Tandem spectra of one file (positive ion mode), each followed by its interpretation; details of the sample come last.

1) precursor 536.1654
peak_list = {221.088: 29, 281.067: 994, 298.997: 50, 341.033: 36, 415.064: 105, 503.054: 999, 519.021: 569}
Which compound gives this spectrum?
Reads as siloxane background ion. This scan alone may not settle the call. (p = 0.93). Eluted at 513 s.

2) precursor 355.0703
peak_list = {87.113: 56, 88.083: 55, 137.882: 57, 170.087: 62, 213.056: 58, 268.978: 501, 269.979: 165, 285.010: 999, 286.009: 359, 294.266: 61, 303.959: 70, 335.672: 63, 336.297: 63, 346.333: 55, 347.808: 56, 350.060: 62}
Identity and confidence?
Reads as siloxane background ion. (p = 0.95). Eluted at 523 s.

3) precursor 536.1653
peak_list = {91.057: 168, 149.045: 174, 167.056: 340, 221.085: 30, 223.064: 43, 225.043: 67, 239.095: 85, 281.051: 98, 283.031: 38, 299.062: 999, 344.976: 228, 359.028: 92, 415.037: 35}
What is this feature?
Reads as siloxane background ion. (p = 0.95). Eluted at 522 s.

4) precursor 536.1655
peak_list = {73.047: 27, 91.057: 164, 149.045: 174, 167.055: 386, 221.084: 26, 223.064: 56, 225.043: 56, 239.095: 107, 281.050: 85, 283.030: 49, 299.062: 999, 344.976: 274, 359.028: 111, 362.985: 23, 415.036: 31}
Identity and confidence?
Reads as siloxane background ion. (p = 0.95). Eluted at 530 s.

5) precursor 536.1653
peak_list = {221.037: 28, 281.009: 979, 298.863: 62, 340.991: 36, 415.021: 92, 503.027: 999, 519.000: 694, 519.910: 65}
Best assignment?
Reads as siloxane background ion. This scan alone may not settle the call. (p = 0.93). Eluted at 522 s.

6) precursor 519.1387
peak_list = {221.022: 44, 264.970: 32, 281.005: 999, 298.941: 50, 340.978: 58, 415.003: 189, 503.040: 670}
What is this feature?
Reads as siloxane background ion. This scan alone may not settle the call. (p = 0.93). Eluted at 528 s.

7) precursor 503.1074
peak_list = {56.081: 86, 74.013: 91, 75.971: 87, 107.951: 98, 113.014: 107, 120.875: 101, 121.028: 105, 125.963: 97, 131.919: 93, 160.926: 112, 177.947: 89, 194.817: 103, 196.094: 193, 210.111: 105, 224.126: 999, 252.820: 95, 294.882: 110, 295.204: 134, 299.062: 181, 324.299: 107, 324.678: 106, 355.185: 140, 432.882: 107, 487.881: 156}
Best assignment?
Reads as siloxane background ion. This scan alone may not settle the call. (p = 0.93). Eluted at 511 s.

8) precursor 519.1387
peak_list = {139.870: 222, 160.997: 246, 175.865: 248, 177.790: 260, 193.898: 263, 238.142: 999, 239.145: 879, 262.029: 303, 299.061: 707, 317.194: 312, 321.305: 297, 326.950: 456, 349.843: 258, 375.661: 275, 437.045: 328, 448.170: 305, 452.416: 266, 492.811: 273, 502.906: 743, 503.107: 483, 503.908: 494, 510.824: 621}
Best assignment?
Reads as siloxane background ion. This scan alone may not settle the call. (p = 0.93). Eluted at 519 s.

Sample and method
Sample origin: Cyanobacteria
Acquired on: LTQ Orbitrap Elite
Preparation in this study: LTQ Orbitrap Elite, high-resolution Orbitrap readout; targeted and DDA MS2 and MS3 with HCD and CID fragmentation.
Sample: run type: standard; method: MS2 CID and HCD; material: toronamide
Title: Toronamide high-resolution MS2 and MS3
